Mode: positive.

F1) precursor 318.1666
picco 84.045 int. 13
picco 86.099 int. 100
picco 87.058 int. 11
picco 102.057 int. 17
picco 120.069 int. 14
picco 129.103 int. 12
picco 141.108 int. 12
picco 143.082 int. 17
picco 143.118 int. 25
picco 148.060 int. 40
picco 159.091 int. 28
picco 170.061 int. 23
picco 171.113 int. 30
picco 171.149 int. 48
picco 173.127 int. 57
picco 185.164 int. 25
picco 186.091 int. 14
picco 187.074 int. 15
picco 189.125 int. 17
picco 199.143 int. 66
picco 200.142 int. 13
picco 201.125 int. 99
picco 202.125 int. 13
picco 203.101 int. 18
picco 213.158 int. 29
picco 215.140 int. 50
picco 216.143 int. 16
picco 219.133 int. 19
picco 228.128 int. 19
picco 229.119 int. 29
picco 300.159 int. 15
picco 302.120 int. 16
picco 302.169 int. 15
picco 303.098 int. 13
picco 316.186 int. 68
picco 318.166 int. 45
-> Tentative composition C13H24N3O6+. This scan alone may not settle the call. RT = 100 s

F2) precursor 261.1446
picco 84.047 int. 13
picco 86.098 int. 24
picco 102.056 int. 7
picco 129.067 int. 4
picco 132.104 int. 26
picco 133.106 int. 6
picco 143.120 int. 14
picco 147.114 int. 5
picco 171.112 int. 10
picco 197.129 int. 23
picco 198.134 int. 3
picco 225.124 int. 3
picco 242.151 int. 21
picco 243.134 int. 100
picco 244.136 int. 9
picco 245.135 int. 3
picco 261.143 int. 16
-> The ion is C11H21N2O5+. This scan alone may not settle the call. (p = 0.95). RT = 98 s.
Assigned peaks: 261.143: C11H21N2O5+ precursor | 243.134: C11H19N2O4+ (H2O lost) | 197.129: C10H17N2O2+ (CH2O2 + H2O lost) | 147.114: C6H15N2O2+ (C5H6O3 lost) | 102.056: C4H8NO2+ (C7H13NO3 lost)

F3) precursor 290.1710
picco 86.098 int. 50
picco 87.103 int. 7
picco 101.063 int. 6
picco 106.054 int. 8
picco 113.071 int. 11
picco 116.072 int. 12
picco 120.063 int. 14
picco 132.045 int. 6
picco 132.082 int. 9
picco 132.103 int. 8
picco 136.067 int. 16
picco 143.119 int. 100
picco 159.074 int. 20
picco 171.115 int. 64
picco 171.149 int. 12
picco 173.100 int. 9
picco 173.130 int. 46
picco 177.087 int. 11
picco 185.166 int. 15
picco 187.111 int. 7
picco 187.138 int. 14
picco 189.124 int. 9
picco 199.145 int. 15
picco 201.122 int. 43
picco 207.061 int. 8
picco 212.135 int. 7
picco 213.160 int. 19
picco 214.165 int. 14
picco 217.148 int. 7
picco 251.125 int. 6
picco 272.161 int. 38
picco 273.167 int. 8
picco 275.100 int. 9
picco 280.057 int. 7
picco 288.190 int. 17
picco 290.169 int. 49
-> C12H24N3O5+; most likely C12H23N3O5 as [M+H]+. No structure assigned. (p = 0.79). RT = 100 s.
Structure candidates for C12H23N3O5 [M+H]+, most likely first: Leu-Gly-Thr, CC(C)CC(N)C(=O)NCC(=O)NC(C(=O)O)C(C)O 13% | Ile-Gly-Thr, CCC(C)C(N)C(=O)NCC(=O)NC(C(=O)O)C(C)O 5% | Gly-Ile-Thr, CCC(C)C(NC(=O)CN)C(=O)NC(C(=O)O)C(C)O 5% | not listed 77%
Assigned peaks: 290.169: C12H24N3O5+ precursor | 272.161: C12H22N3O4+ (H2O lost) | 213.160: C11H21N2O2+ (CH3NO3 lost) | 199.145: C10H19N2O2+ (C2H5NO3 lost) | 189.124: C8H17N2O3+ (C4H7NO2 lost) | 185.166: C10H21N2O+ (C2H3NO4 lost) | 177.087: C6H13N2O4+ (C6H11NO lost) | 173.130: C8H17N2O2+ (C4H7NO3 lost) | 143.119: C7H15N2O+ (C5H9NO4 lost) | 132.103: C6H14NO2+ (C6H10N2O3 lost) | 132.045: C8H6NO+ (C4H18N2O4 lost) | 113.071: C5H9N2O+ (C7H15NO4 lost) | 86.098: C5H12N+

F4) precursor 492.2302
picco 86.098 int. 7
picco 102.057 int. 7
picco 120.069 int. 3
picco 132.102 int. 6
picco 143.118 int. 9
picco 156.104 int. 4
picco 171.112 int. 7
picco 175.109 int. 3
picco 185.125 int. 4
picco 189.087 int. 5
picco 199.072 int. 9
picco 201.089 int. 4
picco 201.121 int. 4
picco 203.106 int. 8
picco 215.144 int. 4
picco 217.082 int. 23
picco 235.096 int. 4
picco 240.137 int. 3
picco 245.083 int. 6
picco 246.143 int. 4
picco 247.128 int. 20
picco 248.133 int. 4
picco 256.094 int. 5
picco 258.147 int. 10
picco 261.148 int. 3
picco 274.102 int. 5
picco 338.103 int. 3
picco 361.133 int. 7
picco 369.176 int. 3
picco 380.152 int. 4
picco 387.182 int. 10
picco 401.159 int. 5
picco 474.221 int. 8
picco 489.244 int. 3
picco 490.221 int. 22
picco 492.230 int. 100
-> C19H34N5O10+; most likely C19H33N5O10 as [M+H]+. No structure assigned. This scan alone may not settle the call. (p = 0.92). RT = 98 s.
Assigned peaks: 492.230: C19H34N5O10+ precursor | 474.221: C19H32N5O9+ (H2O lost) | 401.159: C17H25N2O9+ (C2H9N3O lost) | 369.176: C15H29O10+ (C4H5N5 lost) | 261.148: C14H19N3O2+• | 256.094: C10H14N3O5+ | 235.096: C11H13N3O3+• | 217.082: C8H13N2O5+ | 215.144: C15H19O+ | 203.106: C11H13N3O+• | 201.089: C8H13N2O4+ | 199.072: C8H11N2O4+ | 189.087: C7H13N2O4+ | 175.109: C7H15N2O3+ | 143.118: C7H15N2O+ | 132.102: C6H14NO2+ | 120.069: C7H8N2+•

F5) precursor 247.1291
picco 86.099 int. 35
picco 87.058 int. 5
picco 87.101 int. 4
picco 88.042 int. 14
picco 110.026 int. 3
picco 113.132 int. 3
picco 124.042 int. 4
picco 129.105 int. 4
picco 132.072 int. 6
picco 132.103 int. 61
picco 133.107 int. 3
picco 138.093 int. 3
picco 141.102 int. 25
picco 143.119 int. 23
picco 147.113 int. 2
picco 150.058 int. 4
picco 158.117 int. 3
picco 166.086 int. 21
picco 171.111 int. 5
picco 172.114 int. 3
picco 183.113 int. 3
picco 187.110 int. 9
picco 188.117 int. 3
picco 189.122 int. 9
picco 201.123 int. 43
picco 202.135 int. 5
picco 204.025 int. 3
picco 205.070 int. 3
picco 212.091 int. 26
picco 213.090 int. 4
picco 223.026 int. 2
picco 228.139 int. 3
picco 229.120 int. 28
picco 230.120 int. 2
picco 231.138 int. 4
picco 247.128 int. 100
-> Neutral losses: H2O to 229.120. By mass alone: 172.114 C12H14N+, 143.119 C7H15N2O+, 138.093 C8H12NO+, 132.103 C6H14NO2+. Formula: undetermined. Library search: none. RT = 98 s

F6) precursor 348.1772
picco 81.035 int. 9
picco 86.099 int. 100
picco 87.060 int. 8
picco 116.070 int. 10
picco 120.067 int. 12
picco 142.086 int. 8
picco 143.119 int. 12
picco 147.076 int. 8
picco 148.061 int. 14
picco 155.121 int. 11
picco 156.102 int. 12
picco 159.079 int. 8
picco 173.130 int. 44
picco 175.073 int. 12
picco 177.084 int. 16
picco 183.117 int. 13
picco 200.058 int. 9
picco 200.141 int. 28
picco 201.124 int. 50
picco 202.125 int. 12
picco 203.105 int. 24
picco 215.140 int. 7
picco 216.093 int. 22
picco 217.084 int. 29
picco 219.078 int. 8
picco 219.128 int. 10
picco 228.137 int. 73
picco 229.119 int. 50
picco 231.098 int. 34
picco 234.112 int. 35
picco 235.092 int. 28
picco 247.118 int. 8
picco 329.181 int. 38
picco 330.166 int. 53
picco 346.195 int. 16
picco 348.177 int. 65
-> C14H26N3O7+; most likely C14H25N3O7 as [M+H]+. No structure assigned. (p = 0.76). RT = 102 s.
Assigned peaks: 348.177: C14H26N3O7+ precursor | 330.166: C14H24N3O6+ (H2O lost) | 247.118: C11H19O6+ (C3H7N3O lost) | 235.092: C8H15N2O6+ (C6H11NO lost) | 231.098: C9H15N2O5+ (C5H11NO2 lost) | 229.119: C10H17N2O4+ (C4H9NO3 lost) | 219.078: C11H11N2O3+ (C3H15NO4 lost) | 217.084: C8H13N2O5+ (C6H13NO2 lost) | 215.140: C10H19N2O3+ (C4H7NO4 lost) | 201.124: C9H17N2O3+ (C5H9NO4 lost) | 200.141: C9H18N3O2+ (C5H8O5 lost) | 156.102: C8H14NO2+ (C6H12N2O5 lost) | 148.061: C5H10NO4+ | 147.076: C5H11N2O3+ | 143.119: C7H15N2O+ | 142.086: C7H12NO2+

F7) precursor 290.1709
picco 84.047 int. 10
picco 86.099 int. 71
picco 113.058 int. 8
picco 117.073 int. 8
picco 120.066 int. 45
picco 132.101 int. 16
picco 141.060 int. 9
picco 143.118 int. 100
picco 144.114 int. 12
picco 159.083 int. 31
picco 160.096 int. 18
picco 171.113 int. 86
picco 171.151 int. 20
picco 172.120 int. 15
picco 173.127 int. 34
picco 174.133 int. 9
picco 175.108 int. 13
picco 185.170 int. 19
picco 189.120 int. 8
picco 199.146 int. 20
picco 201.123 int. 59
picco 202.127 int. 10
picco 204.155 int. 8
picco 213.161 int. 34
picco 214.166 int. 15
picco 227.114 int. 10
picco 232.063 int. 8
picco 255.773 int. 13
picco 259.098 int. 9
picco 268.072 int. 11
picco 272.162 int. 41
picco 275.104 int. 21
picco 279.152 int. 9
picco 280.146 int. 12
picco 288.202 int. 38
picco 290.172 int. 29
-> C12H24N3O5+; most likely C12H23N3O5 as [M+H]+. No structure assigned. (p = 0.75). RT = 101 s.
Structure candidates for C12H23N3O5 [M+H]+, most likely first: Leu-Gly-Thr, CC(C)CC(N)C(=O)NCC(=O)NC(C(=O)O)C(C)O 14% | Gly-Ile-Thr, CCC(C)C(NC(=O)CN)C(=O)NC(C(=O)O)C(C)O 13% | Gly-Leu-Thr, CC(C)CC(NC(=O)CN)C(=O)NC(C(=O)O)C(C)O 8% | Ala-Val-Thr, CC(N)C(=O)NC(C(=O)NC(C(=O)O)C(C)O)C(C)C 8% | not listed 57%
Assigned peaks: 290.172: C12H24N3O5+ precursor | 272.162: C12H22N3O4+ (H2O lost) | 213.161: C11H21N2O2+ (CH3NO3 lost) | 201.123: C9H17N2O3+ (C3H7NO2 lost) | 199.146: C10H19N2O2+ (C2H5NO3 lost) | 175.108: C7H15N2O3+ (C5H9NO2 lost) | 171.113: C8H15N2O2+ (C4H9NO3 lost) | 144.114: C6H14N3O+ (C6H10O4 lost) | 143.118: C7H15N2O+ (C5H9NO4 lost) | 120.066: C4H10NO3+ (C8H14N2O2 lost)

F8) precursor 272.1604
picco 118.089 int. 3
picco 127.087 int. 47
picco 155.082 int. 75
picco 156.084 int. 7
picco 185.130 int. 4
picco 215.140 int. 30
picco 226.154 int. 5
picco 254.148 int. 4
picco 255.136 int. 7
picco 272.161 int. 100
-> Tentative composition C12H22N3O4+. (p = 0.80). RT = 98 s.
Assigned peaks: 272.161: C12H22N3O4+ precursor | 215.140: C10H19N2O3+ (C2H3NO lost) | 185.130: C9H17N2O2+ (C3H5NO2 lost) | 155.082: C7H11N2O2+ (C5H11NO2 lost) | 127.087: C6H11N2O+ (C6H11NO3 lost)

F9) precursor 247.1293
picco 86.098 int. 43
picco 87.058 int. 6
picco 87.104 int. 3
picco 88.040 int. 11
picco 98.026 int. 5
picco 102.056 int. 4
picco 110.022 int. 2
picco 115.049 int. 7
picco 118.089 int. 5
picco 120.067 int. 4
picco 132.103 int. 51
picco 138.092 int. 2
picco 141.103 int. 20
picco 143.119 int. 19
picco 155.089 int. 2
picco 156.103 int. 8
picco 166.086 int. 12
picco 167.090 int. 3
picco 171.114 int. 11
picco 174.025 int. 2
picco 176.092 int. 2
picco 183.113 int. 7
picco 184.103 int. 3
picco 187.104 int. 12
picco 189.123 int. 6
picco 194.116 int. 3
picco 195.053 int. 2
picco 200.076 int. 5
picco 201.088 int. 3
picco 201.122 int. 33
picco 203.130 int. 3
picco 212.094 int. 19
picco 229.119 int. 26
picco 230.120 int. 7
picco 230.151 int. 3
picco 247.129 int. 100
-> [M+H]+ of C10H18N2O5; a weak lead is aspartylleucine, CC(C)CC(NC(=O)C(N)CC(=O)O)C(=O)O or something close to it. (p = 0.59). RT = 99 s.
Structure candidates for C10H18N2O5 [M+H]+, most likely first: aspartylleucine, CC(C)CC(NC(=O)C(N)CC(=O)O)C(=O)O 59% | Asp-Ile, CCC(C)C(NC(=O)C(N)CC(=O)O)C(=O)O 11% | not listed 30%
Assigned peaks: 247.129: C10H19N2O5+ precursor | 229.119: C10H17N2O4+ (H2O lost) | 201.088: C8H13N2O4+ (C2H6O lost) | 189.123: C8H17N2O3+ (C2H2O2 lost) | 183.113: C9H15N2O2+ (CH2O2 + H2O lost) | 176.092: C7H14NO4+ (C3H5NO lost) | 171.114: C8H15N2O2+ (C2H4O3 lost) | 166.086: C9H12NO2+ (CH7NO3 lost) | 156.103: C8H14NO2+ (C2H5NO3 lost) | 143.119: C7H15N2O+ (C3H4O4 lost) | 141.103: C7H13N2O+ (C3H6O4 lost) | 138.092: C8H12NO+ (C2H7NO4 lost) | 132.103: C6H14NO2+ (C4H5NO3 lost) | 88.040: C3H6NO2+ (C7H13NO3 lost)

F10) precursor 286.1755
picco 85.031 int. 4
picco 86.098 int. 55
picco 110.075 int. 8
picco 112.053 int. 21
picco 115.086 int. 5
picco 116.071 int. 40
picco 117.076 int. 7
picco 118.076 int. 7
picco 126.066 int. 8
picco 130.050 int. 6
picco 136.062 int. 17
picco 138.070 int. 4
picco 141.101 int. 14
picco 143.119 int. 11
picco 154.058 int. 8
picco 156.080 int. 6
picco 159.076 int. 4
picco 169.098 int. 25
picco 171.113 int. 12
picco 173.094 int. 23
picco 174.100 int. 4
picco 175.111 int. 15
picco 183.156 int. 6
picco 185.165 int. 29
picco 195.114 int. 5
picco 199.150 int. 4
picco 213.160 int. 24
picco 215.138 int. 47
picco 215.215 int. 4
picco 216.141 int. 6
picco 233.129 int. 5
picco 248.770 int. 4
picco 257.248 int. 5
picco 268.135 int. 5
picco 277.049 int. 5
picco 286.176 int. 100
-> C13H24N3O4+; most likely C13H23N3O4 as [M+H]+. No structure assigned. RT = 105 s

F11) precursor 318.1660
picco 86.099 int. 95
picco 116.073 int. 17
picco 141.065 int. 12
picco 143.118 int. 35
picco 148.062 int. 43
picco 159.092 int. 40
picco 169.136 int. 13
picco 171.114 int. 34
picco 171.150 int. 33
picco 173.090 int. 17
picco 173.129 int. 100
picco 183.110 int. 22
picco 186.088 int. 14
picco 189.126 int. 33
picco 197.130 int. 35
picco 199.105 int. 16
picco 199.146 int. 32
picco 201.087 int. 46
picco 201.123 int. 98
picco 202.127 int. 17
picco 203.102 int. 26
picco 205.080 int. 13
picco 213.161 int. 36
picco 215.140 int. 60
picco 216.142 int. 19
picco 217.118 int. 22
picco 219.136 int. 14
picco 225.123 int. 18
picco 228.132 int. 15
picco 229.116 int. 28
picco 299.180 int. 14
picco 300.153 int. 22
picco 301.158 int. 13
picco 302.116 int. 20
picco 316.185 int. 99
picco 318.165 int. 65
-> Tentative composition C13H24N3O6+. (p = 0.63). RT = 99 s.
Assigned peaks: 318.165: C13H24N3O6+ precursor | 219.136: C9H19N2O4+ (C4H5NO2 lost) | 215.140: C10H19N2O3+ (C3H5NO3 lost) | 213.161: C11H21N2O2+ (C2H3NO4 lost) | 201.123: C9H17N2O3+ (C4H7NO3 lost) | 201.087: C8H13N2O4+ (C5H11NO2 lost) | 197.130: C10H17N2O2+ (C3H7NO4 lost) | 189.126: C11H15N3+• | 186.088: C7H12N3O3+ (C6H12O3 lost) | 173.129: C8H17N2O2+ (C5H7NO4 lost) | 171.150: C9H19N2O+ (C4H5NO5 lost) | 171.114: C8H15N2O2+ (C5H9NO4 lost) | 159.092: C10H11N2+ (C3H13NO6 lost) | 148.062: C5H10NO4+ (C8H14N2O2 lost) | 143.118: C7H15N2O+ (C6H9NO5 lost)

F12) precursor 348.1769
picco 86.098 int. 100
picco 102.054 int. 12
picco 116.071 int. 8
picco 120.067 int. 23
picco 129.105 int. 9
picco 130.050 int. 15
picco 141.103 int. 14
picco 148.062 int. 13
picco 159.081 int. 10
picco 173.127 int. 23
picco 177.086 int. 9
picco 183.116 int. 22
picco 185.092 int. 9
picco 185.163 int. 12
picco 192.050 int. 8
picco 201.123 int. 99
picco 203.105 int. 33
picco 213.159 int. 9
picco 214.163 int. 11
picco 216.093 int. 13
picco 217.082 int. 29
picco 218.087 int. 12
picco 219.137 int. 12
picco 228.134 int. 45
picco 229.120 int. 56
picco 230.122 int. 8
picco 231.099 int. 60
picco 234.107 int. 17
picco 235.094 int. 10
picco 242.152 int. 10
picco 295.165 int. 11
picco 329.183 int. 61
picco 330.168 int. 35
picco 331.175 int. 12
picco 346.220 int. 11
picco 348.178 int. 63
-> C14H26N3O7+; most likely C14H25N3O7 as [M+H]+. No structure assigned. (p = 0.76). RT = 101 s.
Assigned peaks: 348.178: C14H26N3O7+ precursor | 331.175: C14H25N3O6+• | 330.168: C14H24N3O6+ (H2O lost) | 242.152: C11H20N3O3+ (C3H6O4 lost) | 235.094: C8H15N2O6+ (C6H11NO lost) | 231.099: C9H15N2O5+ (C5H11NO2 lost) | 229.120: C10H17N2O4+ (C4H9NO3 lost) | 228.134: C10H18N3O3+ (C4H8O4 lost) | 219.137: C12H17N3O+• | 217.082: C8H13N2O5+ (C6H13NO2 lost) | 201.123: C9H17N2O3+ (C5H9NO4 lost) | 192.050: C6H10NO6+ (C8H16N2O lost) | 185.092: C8H13N2O3+ (C6H13NO4 lost) | 159.081: C11H11O+ (C3H15N3O6 lost) | 148.062: C5H10NO4+ | 141.103: C7H13N2O+ | 130.050: C5H8NO3+ | 120.067: C4H10NO3+ | 116.071: C5H10NO2+

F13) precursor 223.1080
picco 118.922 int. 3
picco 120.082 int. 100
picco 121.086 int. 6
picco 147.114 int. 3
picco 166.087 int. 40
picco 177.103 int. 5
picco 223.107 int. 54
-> Ranked ion formulas (unconfirmed): C11H15N2O3+, score 0.96. The first would be C11H14N2O3 as [M+H]+. If C11H15N2O3+: main product ions: 177.103 C10H13N2O+, 166.087 C9H12NO2+, 120.082 C8H10N+. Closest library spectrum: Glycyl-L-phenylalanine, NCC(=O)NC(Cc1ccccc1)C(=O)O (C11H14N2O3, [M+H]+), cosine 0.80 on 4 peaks; too weak to name it. RT = 102 s

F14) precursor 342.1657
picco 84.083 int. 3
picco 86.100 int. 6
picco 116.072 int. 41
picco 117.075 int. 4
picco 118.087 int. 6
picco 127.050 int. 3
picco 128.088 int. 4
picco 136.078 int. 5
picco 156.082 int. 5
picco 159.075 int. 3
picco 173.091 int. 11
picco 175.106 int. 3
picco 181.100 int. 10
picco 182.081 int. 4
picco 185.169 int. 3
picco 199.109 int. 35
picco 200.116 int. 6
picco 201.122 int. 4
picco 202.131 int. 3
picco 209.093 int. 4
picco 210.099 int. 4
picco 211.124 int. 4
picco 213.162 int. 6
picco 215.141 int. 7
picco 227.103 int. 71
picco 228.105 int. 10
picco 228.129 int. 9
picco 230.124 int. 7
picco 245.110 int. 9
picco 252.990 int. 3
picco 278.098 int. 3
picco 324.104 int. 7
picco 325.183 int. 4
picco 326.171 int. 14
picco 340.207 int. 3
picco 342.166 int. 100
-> C15H24N3O6+; most likely C15H23N3O6 as [M+H]+. No structure assigned. (p = 0.80). RT = 99 s.
Assigned peaks: 342.166: C15H24N3O6+ precursor | 227.103: C10H15N2O4+ (C5H9NO2 lost) | 215.141: C10H19N2O3+ (C5H5NO3 lost) | 213.162: C11H21N2O2+ (C4H3NO4 lost) | 211.124: C14H15N2+ (CH9NO6 lost) | 210.099: C7H16NO6+ (C8H8N2 lost) | 209.093: C10H13N2O3+ (C5H11NO3 lost) | 199.109: C9H15N2O3+ (C6H9NO3 lost) | 182.081: C9H12NO3+ (C6H12N2O3 lost) | 156.082: C11H10N+ (C4H14N2O6 lost) | 127.050: C5H7N2O2+ | 118.087: C5H12NO2+ | 116.072: C5H10NO2+

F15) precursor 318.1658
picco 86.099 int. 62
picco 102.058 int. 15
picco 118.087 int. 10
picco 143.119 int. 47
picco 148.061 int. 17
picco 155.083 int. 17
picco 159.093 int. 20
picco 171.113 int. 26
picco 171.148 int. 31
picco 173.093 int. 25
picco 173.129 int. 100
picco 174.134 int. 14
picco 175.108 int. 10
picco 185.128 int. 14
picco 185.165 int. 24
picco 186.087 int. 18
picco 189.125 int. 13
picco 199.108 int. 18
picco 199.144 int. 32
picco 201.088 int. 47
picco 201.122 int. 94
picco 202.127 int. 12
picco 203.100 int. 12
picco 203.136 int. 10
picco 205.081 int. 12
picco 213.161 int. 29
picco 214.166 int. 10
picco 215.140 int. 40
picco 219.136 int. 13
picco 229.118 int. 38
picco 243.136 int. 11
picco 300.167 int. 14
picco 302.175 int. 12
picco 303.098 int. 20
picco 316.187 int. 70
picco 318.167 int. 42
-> Tentative composition C13H24N3O6+. RT = 98 s

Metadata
Source: Mus musculus
Acquired on: maXis
Health: SI, NASH, obese, CD8KO
Strain: C57Bl/6
Treatment: high-fat diet
Extract: ethanol-water (9:1)
Antibiotics: none
Time: 11 months
Method: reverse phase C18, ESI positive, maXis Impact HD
Genotype: Cd8a knockout
Material: feces
Study: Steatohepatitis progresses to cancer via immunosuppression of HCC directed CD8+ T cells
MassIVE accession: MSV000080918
